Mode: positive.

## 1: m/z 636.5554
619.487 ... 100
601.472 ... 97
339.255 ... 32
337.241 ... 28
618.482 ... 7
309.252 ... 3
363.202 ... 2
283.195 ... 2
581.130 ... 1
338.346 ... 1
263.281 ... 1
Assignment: The ion is C39H74NO5+. This scan alone may not settle the call. Some main peaks are unassigned, so the spectrum may be mixed. RT = 22.6 min

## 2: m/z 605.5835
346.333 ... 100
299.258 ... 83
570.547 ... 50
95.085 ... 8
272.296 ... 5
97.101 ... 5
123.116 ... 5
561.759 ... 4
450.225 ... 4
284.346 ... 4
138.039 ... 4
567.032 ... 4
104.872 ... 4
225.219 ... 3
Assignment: Likely inorganic or metal-containing ion. This scan alone may not settle the call. RT = 22.6 min

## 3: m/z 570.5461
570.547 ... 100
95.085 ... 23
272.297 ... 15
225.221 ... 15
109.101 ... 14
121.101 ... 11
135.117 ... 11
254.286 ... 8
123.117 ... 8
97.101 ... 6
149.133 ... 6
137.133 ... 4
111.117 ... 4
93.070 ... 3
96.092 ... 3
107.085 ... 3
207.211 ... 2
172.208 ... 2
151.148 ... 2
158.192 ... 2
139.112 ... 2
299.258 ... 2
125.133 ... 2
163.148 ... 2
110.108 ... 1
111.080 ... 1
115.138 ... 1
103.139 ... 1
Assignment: Low-mass fragments fit 163.148 C12H19+, 151.148 C11H19+, 149.133 C11H17+, 139.112 C9H15O+, 137.133 C10H17+, 135.117 C10H15+, 125.133 C9H17+, 123.117 C9H15+, 121.101 C9H13+, 111.117 C8H15+, 111.080 C7H11O+, 109.101 C8H13+, 107.085 C8H11+, 97.101 C7H13+, 95.085 C7H11+, 93.070 C7H9+. No formula scored well. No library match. RT = 22.6 min

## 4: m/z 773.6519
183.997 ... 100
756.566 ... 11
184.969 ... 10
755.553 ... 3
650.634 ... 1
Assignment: Ion formula probably C44H90N2O6P+. Some main peaks are unassigned, so the spectrum may be mixed. RT = 22.8 min

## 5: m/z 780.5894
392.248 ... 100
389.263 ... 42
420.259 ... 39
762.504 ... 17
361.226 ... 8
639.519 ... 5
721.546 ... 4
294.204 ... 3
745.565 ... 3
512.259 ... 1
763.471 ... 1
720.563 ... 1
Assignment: Ion formula probably C45H83NO7P+. This scan alone may not settle the call. RT = 22.9 min

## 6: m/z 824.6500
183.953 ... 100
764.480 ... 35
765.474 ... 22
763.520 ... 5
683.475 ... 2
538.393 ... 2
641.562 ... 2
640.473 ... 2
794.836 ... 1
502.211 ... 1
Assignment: Ion formula probably C48H91NO7P+. This scan alone may not settle the call. Some main peaks are unassigned, so the spectrum may be mixed. RT = 22.9 min

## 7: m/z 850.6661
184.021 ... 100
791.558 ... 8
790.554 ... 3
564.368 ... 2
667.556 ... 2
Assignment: Ion formula probably C50H93NO7P+. This scan alone may not settle the call. Some main peaks are unassigned, so the spectrum may be mixed. RT = 23.0 min

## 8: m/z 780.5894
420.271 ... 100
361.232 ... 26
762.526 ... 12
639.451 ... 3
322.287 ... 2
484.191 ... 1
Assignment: The ion is C45H83NO7P+. This scan alone may not settle the call. RT = 23.0 min

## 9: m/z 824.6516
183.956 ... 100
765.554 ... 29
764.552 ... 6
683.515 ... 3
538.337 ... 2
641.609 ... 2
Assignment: Ion formula probably C48H91NO7P+. This scan alone may not settle the call. RT = 23.1 min

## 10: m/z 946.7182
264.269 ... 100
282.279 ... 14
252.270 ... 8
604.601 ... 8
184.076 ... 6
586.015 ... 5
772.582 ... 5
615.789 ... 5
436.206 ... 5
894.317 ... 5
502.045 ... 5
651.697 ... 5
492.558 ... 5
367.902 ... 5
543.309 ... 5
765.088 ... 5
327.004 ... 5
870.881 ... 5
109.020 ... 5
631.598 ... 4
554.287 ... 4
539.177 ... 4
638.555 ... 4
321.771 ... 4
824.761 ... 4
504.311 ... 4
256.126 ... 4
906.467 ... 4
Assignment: Probably Hex2Cer 40:1;O2, C52H99NO13, as [M+H]+. RT = 23.1 min.
Peak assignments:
- 604.601 C40H78NO2+
- 504.311 C32H42NO4+
- 282.279 C18H36NO+
- 264.269 C18H34N+
- 184.076 C12H10NO+

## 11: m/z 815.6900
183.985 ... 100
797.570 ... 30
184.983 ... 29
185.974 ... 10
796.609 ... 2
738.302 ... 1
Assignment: Ion formula probably C47H94N2O6P+. The selected precursor is its M+2 isotope peak. RT = 23.1 min

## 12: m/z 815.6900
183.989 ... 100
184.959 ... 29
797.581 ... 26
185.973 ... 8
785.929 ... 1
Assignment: Ion formula probably C47H94N2O6P+. The selected precursor is its M+2 isotope peak. RT = 23.3 min

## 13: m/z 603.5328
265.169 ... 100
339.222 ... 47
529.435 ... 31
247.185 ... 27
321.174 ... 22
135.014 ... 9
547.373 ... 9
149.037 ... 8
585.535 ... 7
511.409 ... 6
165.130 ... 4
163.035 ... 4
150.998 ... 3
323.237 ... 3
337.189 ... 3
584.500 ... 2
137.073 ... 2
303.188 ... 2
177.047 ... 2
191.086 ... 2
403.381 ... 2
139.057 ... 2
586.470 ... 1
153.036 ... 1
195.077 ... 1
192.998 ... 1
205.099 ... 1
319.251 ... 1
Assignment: The ion is C39H71O4+. This scan alone may not settle the call. Some main peaks are unassigned, so the spectrum may be mixed. RT = 23.3 min

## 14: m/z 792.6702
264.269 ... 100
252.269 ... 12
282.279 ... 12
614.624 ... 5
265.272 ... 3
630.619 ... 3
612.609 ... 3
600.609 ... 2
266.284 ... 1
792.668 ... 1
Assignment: Probably HexCer 42:2;O2, C48H91NO8, as [M+H-H2O]+. RT = 23.4 min.
Peak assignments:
- 792.668 C48H90NO7+ (precursor)
- 614.624 C42H80NO+
- 282.279 C18H36NO+
- 264.269 C18H34N+
- 252.269 C17H34N+

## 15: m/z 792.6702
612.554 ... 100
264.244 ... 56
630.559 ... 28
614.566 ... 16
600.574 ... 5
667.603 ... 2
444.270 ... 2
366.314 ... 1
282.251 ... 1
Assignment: Probably HexCer 42:2;O2, C48H91NO8, as [M+H-H2O]+. This scan alone may not settle the call. RT = 23.4 min.
Peak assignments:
- 630.559 C41H74O4+•
- 612.554 C37H74NO5+

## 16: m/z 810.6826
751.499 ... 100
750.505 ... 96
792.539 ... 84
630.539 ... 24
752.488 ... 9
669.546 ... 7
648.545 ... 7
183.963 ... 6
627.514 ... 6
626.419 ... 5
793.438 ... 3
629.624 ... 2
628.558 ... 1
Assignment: Ion formula probably C48H92NO8+. This scan alone may not settle the call. Some main peaks are unassigned, so the spectrum may be mixed. RT = 23.6 min

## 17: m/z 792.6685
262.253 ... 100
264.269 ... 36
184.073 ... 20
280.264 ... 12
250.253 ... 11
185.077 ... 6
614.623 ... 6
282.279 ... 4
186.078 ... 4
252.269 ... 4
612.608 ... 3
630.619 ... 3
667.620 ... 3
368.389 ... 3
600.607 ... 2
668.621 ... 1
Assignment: Tentatively the lipid HexCer 42:2;O2 (C48H91NO8, [M+H-H2O]+). RT = 23.6 min.
Peak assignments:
- 614.623 C42H80NO+
- 282.279 C18H36NO+
- 280.264 C18H34NO+
- 264.269 C18H34N+
- 262.253 C18H32N+
- 250.253 C17H32N+
- 184.073 C9H12O4+•

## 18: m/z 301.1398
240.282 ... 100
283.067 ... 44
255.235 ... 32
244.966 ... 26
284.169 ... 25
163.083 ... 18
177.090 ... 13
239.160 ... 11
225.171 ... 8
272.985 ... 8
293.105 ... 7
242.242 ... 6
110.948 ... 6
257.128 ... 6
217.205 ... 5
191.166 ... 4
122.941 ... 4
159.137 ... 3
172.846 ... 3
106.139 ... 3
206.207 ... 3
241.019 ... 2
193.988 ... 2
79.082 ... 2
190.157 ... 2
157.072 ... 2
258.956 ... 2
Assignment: Ion formula probably C16H22NaO4+. This ion alone may not settle the call. RT = 23.9 min

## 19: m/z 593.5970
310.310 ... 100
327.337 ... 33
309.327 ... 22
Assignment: Likely CCCCCCCCCCCCCCCCCC(=O)NCCNC(=O)CCCCCCCCCCCCCCCCC or a close isomer (C38H76N2O2, [M+H]+). Likely class: Fatty Acyls. RT = 23.9 min.
Structure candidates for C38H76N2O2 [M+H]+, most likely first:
- CCCCCCCCCCCCCCCCCC(=O)NCCNC(=O)CCCCCCCCCCCCCCCCC: 0.75
- not listed: 0.25
Peak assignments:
- 327.337 C20H43N2O+
- 310.310 C20H40NO+
- 309.327 C20H41N2+

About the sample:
Organism: Homo sapiens
MS platform: LTQ Velos ETD
Sample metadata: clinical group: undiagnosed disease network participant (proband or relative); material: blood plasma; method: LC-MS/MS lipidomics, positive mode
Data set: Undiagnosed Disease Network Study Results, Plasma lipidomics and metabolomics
